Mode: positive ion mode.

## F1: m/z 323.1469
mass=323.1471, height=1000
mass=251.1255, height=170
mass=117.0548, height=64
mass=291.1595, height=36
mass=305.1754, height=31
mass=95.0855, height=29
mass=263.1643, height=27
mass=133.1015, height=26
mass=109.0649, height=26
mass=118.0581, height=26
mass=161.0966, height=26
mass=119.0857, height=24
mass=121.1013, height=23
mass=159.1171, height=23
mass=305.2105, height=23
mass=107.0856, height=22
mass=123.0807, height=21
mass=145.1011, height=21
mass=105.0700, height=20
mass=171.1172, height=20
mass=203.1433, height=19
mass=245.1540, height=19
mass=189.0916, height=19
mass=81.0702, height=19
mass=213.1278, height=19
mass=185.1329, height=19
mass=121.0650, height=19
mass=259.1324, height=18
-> Best ion formula, uncertain: C15H24NaO6+. Estimated probability 0.81. RT 563 s.
Peak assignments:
- 81.0702 C6H9+
- 95.0855 C7H11+
- 105.0700 C8H9+
- 107.0856 C8H11+
- 109.0649 C7H9O+
- 117.0548 C5H9O3+
- 119.0857 C9H11+
- 121.0650 C8H9O+
- 121.1013 C9H13+
- 123.0807 C8H11O+
- 133.1015 C10H13+
- 145.1011 C11H13+
- 159.1171 C12H15+
- 161.0966 C11H13O+
- 171.1172 C13H15+
- 185.1329 C14H17+
- 189.0916 C12H13O2+
- 203.1433 C14H19O+
- 251.1255 C12H20NaO4+
- 323.1471 C15H24NaO6+ precursor

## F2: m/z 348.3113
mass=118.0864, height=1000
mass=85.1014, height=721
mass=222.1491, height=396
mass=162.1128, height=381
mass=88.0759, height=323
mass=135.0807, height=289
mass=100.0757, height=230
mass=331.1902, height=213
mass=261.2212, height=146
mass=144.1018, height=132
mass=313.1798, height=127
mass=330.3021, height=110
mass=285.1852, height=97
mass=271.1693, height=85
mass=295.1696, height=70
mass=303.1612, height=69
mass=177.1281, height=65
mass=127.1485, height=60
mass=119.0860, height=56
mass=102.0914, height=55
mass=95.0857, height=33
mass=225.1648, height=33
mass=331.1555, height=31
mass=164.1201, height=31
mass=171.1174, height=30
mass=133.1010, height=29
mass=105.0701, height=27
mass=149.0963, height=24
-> Likely formula C19H41NO4 ([M+H]+, ion C19H42NO4+). Estimated probability 0.86. RT 563 s.
Chance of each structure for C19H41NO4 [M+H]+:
- 1-[bis(2-hydroxyethyl)amino]-3-dodecoxypropan-2-ol, CCCCCCCCCCCCOCC(O)CN(CCO)CCO (0.27)
- not listed (0.73)
Peak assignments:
- 85.1014 C6H13+
- 88.0759 C4H10NO+
- 100.0757 C5H10NO+
- 102.0914 C5H12NO+
- 118.0864 C5H12NO2+
- 119.0860 C9H11+
- 127.1485 C9H19+
- 135.0807 C9H11O+
- 144.1018 C7H14NO2+
- 162.1128 C7H16NO3+
- 177.1281 C12H17O+
- 330.3021 C19H40NO3+

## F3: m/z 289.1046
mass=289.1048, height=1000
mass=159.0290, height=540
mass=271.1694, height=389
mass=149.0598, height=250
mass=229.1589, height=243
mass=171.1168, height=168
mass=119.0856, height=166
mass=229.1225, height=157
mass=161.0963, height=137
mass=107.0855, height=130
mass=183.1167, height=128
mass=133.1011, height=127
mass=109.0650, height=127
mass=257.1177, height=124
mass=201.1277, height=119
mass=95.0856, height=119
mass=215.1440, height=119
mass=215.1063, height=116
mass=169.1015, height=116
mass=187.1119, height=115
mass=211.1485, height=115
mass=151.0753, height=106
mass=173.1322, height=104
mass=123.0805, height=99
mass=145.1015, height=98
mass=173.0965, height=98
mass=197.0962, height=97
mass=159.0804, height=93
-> Likely formula C14H18O5 ([M+Na]+, ion C14H18NaO5+). Class: Benzene and substituted derivatives. Another ion of the same compound would help confirm this. Estimated probability 0.86. RT 564 s.
Peak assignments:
- 95.0856 C7H11+
- 107.0855 C8H11+
- 109.0650 C7H9O+
- 119.0856 C9H11+
- 123.0805 C8H11O+
- 133.1011 C10H13+
- 145.1015 C11H13+
- 149.0598 C9H9O2+
- 151.0753 C9H11O2+
- 159.0290 C6H7O5+
- 159.0804 C11H11O+
- 161.0963 C11H13O+
- 169.1015 C13H13+
- 171.1168 C13H15+
- 173.0965 C12H13O+
- 187.1119 C13H15O+
- 197.0962 C14H13O+
- 215.1063 C14H15O2+
- 289.1048 C14H18NaO5+ precursor

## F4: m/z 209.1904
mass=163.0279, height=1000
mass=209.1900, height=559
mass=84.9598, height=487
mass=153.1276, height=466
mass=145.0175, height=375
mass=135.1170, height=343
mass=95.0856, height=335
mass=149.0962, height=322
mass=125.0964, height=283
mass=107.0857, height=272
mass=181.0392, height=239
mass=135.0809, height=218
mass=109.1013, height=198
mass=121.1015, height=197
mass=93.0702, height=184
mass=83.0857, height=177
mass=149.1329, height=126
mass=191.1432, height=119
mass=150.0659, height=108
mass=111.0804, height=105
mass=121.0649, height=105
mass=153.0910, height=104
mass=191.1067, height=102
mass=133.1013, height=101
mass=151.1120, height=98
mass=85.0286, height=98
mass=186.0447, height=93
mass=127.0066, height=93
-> The ion is C14H25O+. This scan alone may not settle the call. RT 569 s.

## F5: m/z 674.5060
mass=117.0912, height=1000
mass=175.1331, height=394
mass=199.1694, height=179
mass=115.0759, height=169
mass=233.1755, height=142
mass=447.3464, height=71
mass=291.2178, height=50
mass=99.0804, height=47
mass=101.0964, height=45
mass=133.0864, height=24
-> Likely PPG (11), CC(O)COC(C)COC(C)COC(C)COC(C)COC(C)COC(C)COC(C)COC(C)COC(C)COC(C)CO (C33H68O12, [M+NH4]+). Class: Organooxygen compounds. Estimated probability 0.70. RT 573 s.
Chance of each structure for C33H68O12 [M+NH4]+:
- PPG (11), CC(O)COC(C)COC(C)COC(C)COC(C)COC(C)COC(C)COC(C)COC(C)COC(C)COC(C)CO (0.70)
- not listed (0.30)
Peak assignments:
- 99.0804 C6H11O+
- 101.0964 C6H13O+
- 115.0759 C6H11O2+
- 117.0912 C6H13O2+
- 175.1331 C9H19O3+
- 199.1694 C12H23O2+
- 233.1755 C12H25O4+
- 291.2178 C15H31O5+

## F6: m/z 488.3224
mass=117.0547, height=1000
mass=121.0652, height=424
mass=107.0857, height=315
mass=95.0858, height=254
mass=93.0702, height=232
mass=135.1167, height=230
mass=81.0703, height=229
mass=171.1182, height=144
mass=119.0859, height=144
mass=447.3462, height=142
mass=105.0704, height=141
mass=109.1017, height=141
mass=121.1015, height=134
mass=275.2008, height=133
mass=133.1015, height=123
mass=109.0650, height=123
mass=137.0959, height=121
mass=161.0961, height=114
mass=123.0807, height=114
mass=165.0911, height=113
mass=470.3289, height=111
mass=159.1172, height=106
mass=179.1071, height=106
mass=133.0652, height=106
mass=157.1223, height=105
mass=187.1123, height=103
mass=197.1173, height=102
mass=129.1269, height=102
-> Best ion formula, uncertain: C25H46NO8+. Estimated probability 0.54. RT 574 s.
Peak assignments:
- 81.0703 C6H9+
- 93.0702 C7H9+
- 95.0858 C7H11+
- 105.0704 C8H9+
- 107.0857 C8H11+
- 109.0650 C7H9O+
- 109.1017 C8H13+
- 117.0547 C5H9O3+
- 119.0859 C9H11+
- 121.0652 C8H9O+
- 121.1015 C9H13+
- 123.0807 C8H11O+
- 129.1269 C8H17O+
- 133.0652 C9H9O+
- 133.1015 C10H13+
- 135.1167 C10H15+
- 137.0959 C9H13O+
- 157.1223 C9H17O2+
- 159.1172 C12H15+
- 161.0961 C11H13O+
- 165.0911 C10H13O2+
- 179.1071 C11H15O2+
- 187.1123 C13H15O+
- 197.1173 C11H17O3+

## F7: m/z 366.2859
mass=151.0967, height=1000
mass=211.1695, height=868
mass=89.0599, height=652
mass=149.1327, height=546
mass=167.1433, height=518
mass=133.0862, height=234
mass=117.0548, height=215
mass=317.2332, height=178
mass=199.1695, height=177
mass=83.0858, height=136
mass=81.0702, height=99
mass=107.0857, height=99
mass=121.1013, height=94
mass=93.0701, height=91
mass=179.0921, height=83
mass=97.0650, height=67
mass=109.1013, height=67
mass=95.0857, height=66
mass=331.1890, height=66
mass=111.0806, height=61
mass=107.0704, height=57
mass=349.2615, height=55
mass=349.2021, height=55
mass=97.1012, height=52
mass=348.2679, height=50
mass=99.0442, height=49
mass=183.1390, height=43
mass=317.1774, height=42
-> [M+NH4]+ of C18H36O6; a weak lead is 2-[2-[2-(2-hydroxyethoxy)ethoxy]ethoxy]ethyl decanoate, CCCCCCCCCC(=O)OCCOCCOCCOCCO or something close to it. Class: Fatty Acyls. Estimated probability 0.51. RT 575 s.
Peak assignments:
- 81.0702 C6H9+
- 83.0858 C6H11+
- 89.0599 C4H9O2+
- 93.0701 C7H9+
- 95.0857 C7H11+
- 97.0650 C6H9O+
- 97.1012 C7H13+
- 99.0442 C5H7O2+
- 107.0704 C4H11O3+
- 107.0857 C8H11+
- 109.1013 C8H13+
- 111.0806 C7H11O+
- 117.0548 C5H9O3+
- 121.1013 C9H13+
- 133.0862 C6H13O3+
- 149.1327 C11H17+
- 151.0967 C6H15O4+
- 167.1433 C11H19O+
- 179.0921 C7H15O5+
- 183.1390 C11H19O2+
- 199.1695 C12H23O2+
- 317.2332 C17H33O5+

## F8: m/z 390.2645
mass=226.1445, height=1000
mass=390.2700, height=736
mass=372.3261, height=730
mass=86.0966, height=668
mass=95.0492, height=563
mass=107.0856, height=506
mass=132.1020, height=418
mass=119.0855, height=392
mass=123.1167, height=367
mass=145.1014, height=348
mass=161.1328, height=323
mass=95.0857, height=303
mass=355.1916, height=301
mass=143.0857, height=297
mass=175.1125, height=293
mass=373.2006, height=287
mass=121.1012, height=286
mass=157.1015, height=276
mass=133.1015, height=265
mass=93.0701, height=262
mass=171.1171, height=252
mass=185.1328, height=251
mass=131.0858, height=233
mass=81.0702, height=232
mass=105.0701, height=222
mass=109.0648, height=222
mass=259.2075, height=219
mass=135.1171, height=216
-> Small ions: 171.1171 C13H15+, 161.1328 C12H17+, 157.1015 C12H13+, 145.1014 C11H13+, 143.0857 C11H11+, 135.1171 C10H15+, 133.1015 C10H13+, 132.1020 C6H14NO2+, 131.0858 C10H11+, 123.1167 C9H15+, 121.1012 C9H13+, 119.0855 C9H11+, 109.0648 C7H9O+, 107.0856 C8H11+, 105.0701 C8H9+, 95.0857 C7H11+, 95.0492 C6H7O+, 93.0701 C7H9+, 86.0966 C5H12N+, 81.0702 C6H9+. Possible markers: 86.0966 (leucine or isoleucine immonium). RT 576 s.

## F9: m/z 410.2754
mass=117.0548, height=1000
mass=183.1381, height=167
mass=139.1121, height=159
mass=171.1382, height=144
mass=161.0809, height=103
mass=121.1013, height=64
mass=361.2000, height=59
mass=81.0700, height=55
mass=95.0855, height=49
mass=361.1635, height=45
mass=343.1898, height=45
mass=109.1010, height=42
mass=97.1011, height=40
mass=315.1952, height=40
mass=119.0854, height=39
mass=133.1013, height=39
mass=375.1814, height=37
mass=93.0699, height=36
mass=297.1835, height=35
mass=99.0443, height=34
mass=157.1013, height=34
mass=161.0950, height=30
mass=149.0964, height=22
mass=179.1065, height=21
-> Likely formula C19H36O8 ([M+NH4]+, ion C19H40NO8+). Estimated probability 0.83. RT 583 s.
Peak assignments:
- 81.0700 C6H9+
- 95.0855 C7H11+
- 97.1011 C7H13+
- 109.1010 C8H13+
- 117.0548 C5H9O3+
- 121.1013 C9H13+
- 139.1121 C9H15O+
- 161.0809 C7H13O4+
- 171.1382 C10H19O2+
- 183.1381 C11H19O2+

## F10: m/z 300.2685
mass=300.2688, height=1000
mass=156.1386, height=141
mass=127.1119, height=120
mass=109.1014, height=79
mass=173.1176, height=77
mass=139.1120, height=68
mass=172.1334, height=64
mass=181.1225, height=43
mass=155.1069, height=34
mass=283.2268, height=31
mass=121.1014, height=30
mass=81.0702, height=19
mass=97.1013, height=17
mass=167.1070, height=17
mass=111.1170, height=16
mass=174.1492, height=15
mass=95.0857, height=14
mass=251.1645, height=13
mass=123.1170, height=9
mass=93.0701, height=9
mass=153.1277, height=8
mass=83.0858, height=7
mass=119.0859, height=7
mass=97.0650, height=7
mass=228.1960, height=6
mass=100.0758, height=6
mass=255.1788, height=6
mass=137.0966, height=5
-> Small ions: 123.1170 C9H15+, 121.1014 C9H13+, 119.0859 C9H11+, 111.1170 C8H15+, 109.1014 C8H13+, 97.1013 C7H13+, 95.0857 C7H11+, 93.0701 C7H9+, 83.0858 C6H11+, 81.0702 C6H9+. RT 600 s.

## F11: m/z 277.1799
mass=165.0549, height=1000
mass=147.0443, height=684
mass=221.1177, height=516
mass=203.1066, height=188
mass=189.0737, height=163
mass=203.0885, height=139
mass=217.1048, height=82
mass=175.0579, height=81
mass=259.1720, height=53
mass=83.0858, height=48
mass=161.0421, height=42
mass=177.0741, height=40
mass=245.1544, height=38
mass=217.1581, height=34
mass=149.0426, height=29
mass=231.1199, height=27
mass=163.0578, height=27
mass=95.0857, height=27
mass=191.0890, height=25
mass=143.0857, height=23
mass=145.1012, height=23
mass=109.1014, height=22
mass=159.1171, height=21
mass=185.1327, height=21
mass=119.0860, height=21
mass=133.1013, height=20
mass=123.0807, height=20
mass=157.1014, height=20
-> Tentatively 3,5-Di-tert-butyl-4-hydroxycinnamic acid, (E)-, CC(C)(C)c1cc(C=CC(=O)O)cc(C(C)(C)C)c1O (C17H24O3, [M+H]+). Estimated probability 0.70. RT 601 s.
Chance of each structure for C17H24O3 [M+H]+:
- 3,5-Di-tert-butyl-4-hydroxycinnamic acid, (E)-, CC(C)(C)c1cc(C=CC(=O)O)cc(C(C)(C)C)c1O (0.70)
- not listed (0.30)
Peak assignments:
- 83.0858 C6H11+
- 147.0443 C9H7O2+
- 165.0549 C9H9O3+
- 203.1066 C13H15O2+
- 221.1177 C13H17O3+

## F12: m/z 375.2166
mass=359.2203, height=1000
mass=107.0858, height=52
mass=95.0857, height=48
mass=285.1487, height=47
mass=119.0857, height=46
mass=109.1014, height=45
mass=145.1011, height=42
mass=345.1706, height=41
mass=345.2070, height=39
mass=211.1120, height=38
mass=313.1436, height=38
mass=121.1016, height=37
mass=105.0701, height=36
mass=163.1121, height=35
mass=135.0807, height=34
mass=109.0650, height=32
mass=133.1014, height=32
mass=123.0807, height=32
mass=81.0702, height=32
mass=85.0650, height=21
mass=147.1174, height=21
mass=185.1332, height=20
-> Best ion formula, uncertain: C22H31O5+. RT 605 s.

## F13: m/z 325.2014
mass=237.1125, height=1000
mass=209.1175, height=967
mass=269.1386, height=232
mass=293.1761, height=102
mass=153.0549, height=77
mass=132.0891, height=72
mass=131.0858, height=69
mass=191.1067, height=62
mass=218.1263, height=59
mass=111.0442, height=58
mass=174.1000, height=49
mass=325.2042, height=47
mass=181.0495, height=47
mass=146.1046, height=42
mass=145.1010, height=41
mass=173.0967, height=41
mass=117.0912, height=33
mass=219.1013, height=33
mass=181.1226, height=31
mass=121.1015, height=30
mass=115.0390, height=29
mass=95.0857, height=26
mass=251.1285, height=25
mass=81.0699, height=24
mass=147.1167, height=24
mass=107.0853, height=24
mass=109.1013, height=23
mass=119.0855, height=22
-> Likely formula C18H28O5 ([M+H]+, ion C18H29O5+). Estimated probability 0.82. RT 606 s.
Peak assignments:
- 111.0442 C6H7O2+
- 131.0858 C10H11+
- 145.1010 C11H13+
- 153.0549 C8H9O3+
- 173.0967 C12H13O+
- 181.0495 C9H9O4+
- 191.1067 C12H15O2+
- 209.1175 C12H17O3+
- 237.1125 C13H17O4+
- 269.1386 C14H21O5+
- 293.1761 C17H25O4+
- 325.2042 C18H29O5+ precursor

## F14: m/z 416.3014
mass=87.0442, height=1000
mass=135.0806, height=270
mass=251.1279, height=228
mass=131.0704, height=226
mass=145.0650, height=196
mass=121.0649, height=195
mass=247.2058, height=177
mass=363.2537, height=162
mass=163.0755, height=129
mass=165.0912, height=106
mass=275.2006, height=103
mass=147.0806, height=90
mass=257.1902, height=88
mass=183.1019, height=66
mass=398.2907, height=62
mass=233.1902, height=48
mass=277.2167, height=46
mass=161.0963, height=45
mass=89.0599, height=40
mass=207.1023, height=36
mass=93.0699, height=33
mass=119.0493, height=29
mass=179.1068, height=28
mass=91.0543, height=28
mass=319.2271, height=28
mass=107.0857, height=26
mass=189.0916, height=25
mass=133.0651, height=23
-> Best ion formula, uncertain: C22H42NO6+. Estimated probability 0.75. RT 606 s.
Peak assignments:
- 87.0442 C4H7O2+
- 121.0649 C8H9O+
- 131.0704 C6H11O3+
- 135.0806 C9H11O+
- 145.0650 C10H9O+
- 147.0806 C10H11O+
- 161.0963 C11H13O+
- 163.0755 C10H11O2+
- 165.0912 C10H13O2+
- 183.1019 C10H15O3+
- 363.2537 C22H35O4+
- 398.2907 C22H40NO5+

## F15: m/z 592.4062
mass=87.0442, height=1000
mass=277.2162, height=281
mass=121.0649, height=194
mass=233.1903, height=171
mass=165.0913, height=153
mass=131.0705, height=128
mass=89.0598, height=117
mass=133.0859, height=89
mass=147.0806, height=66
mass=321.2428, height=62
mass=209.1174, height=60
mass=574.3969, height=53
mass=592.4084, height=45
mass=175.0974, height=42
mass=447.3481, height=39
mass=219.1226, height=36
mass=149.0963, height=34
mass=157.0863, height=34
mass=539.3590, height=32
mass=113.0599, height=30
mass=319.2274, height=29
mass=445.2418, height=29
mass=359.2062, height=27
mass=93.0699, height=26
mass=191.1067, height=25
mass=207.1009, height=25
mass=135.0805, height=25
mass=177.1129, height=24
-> Likely formula C30H54O10 ([M+NH4]+, ion C30H58NO10+). Estimated probability 0.87. RT 610 s.
Peak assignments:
- 87.0442 C4H7O2+
- 89.0598 C4H9O2+
- 121.0649 C8H9O+
- 131.0705 C6H11O3+
- 133.0859 C6H13O3+
- 147.0806 C10H11O+
- 165.0913 C10H13O2+
- 175.0974 C8H15O4+
- 209.1174 C12H17O3+
- 233.1903 C16H25O+
- 277.2162 C18H29O2+
- 321.2428 C20H33O3+
- 574.3969 C30H56NO9+
- 592.4084 C30H58NO10+ precursor

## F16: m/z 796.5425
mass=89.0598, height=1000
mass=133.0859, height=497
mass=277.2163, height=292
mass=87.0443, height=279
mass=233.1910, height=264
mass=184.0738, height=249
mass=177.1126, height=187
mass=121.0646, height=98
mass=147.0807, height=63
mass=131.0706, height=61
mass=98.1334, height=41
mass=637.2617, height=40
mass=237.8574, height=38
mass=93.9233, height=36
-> Likely formula C40H74O14 ([M+NH4]+, ion C40H78NO14+). Estimated probability 0.89. RT 619 s.
Chance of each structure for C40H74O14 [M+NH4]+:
- Triton X-100.13, CC(C)(C)CC(C)(C)c1ccc(OCCOCCOCCOCCOCCOCCOCCOCCOCCOCCOCCOCCOCCO)cc1 (0.49)
- CCCCCCCCc1ccc(OCCOCCOCCOCCOCCOCCOCCOCCOCCOCCOCCOCCOCCO)cc1 (0.22)
- not listed (0.29)
Peak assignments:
- 87.0443 C4H7O2+
- 89.0598 C4H9O2+
- 121.0646 C8H9O+
- 131.0706 C6H11O3+
- 133.0859 C6H13O3+
- 147.0807 C10H11O+
- 177.1126 C8H17O4+
- 184.0738 C9H12O4+•
- 233.1910 C16H25O+
- 277.2163 C18H29O2+

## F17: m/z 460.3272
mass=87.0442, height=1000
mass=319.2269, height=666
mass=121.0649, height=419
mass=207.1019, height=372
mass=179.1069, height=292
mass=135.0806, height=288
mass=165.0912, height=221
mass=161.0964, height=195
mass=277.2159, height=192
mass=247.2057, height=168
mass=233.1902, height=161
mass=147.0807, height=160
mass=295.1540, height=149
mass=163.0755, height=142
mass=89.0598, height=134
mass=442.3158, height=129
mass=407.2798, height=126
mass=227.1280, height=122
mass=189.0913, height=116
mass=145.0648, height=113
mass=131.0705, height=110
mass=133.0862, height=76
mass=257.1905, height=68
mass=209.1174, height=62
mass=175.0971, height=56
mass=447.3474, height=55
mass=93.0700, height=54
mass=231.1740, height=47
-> Likely formula C24H42O7 ([M+NH4]+, ion C24H46NO7+). Estimated probability 0.82. RT 619 s.
Peak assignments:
- 87.0442 C4H7O2+
- 93.0700 C7H9+
- 121.0649 C8H9O+
- 131.0705 C6H11O3+
- 135.0806 C9H11O+
- 145.0648 C10H9O+
- 147.0807 C10H11O+
- 161.0964 C11H13O+
- 163.0755 C10H11O2+
- 165.0912 C10H13O2+
- 175.0971 C8H15O4+
- 179.1069 C11H15O2+
- 189.0913 C12H13O2+
- 207.1019 C12H15O3+
- 209.1174 C12H17O3+
- 227.1280 C12H19O4+
- 231.1740 C16H23O+
- 233.1902 C16H25O+
- 247.2057 C17H27O+
- 407.2798 C24H39O5+
- 442.3158 C24H44NO6+

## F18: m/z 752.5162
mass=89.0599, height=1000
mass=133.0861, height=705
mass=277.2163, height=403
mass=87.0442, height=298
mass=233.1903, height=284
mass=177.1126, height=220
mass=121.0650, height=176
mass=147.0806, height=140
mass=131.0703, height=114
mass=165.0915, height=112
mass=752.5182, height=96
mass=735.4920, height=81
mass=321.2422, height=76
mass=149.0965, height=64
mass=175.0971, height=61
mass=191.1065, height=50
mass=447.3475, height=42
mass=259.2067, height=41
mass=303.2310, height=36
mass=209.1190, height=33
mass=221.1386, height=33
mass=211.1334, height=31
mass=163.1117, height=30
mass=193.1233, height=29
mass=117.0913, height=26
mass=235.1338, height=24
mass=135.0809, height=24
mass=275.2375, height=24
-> Tentatively CC(C)(C)CC(C)(C)c1ccc(OCCOCCOCCOCCOCCOCCOCCOCCOCCOCCOCCOCCO)cc1 (C38H70O13, [M+NH4]+). Class: Benzene and substituted derivatives. Estimated probability 0.59. RT 619 s.
Chance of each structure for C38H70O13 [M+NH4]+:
- CC(C)(C)CC(C)(C)c1ccc(OCCOCCOCCOCCOCCOCCOCCOCCOCCOCCOCCOCCO)cc1 (0.59)
- CCCCCCCCc1ccc(OCCOCCOCCOCCOCCOCCOCCOCCOCCOCCOCCOCCO)cc1 (0.08)
- not listed (0.33)
Peak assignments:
- 87.0442 C4H7O2+
- 89.0599 C4H9O2+
- 121.0650 C8H9O+
- 131.0703 C6H11O3+
- 133.0861 C6H13O3+
- 147.0806 C10H11O+
- 149.0965 C10H13O+
- 165.0915 C10H13O2+
- 175.0971 C8H15O4+
- 177.1126 C8H17O4+
- 191.1065 C12H15O2+
- 233.1903 C16H25O+
- 259.2067 C18H27O+
- 277.2163 C18H29O2+
- 321.2422 C20H33O3+
- 735.4920 C38H71O13+
- 752.5182 C38H74NO13+ precursor

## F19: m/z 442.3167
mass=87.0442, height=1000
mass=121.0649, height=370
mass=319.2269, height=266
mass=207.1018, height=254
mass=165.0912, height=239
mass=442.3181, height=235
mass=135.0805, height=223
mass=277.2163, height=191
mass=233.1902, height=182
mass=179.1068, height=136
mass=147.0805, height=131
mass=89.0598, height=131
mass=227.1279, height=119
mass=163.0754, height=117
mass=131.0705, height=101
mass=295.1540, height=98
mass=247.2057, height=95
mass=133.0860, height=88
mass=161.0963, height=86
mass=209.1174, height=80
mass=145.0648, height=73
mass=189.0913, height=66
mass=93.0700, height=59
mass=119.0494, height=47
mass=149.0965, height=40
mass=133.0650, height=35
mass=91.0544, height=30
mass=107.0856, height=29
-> Likely formula C24H40O6 ([M+NH4]+, ion C24H44NO6+). Estimated probability 0.89. RT 620 s.
Peak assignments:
- 87.0442 C4H7O2+
- 93.0700 C7H9+
- 119.0494 C8H7O+
- 121.0649 C8H9O+
- 131.0705 C6H11O3+
- 135.0805 C9H11O+
- 145.0648 C10H9O+
- 147.0805 C10H11O+
- 161.0963 C11H13O+
- 163.0754 C10H11O2+
- 165.0912 C10H13O2+
- 179.1068 C11H15O2+
- 189.0913 C12H13O2+
- 207.1018 C12H15O3+
- 209.1174 C12H17O3+
- 227.1279 C12H19O4+
- 233.1902 C16H25O+
- 247.2057 C17H27O+
- 277.2163 C18H29O2+
- 442.3181 C24H44NO6+ precursor

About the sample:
Source given for the study: environmental samples
Acquired on: Q Exactive
Setting: coral reef, Moorea
Extract: solid-phase extraction (PPL)
Material: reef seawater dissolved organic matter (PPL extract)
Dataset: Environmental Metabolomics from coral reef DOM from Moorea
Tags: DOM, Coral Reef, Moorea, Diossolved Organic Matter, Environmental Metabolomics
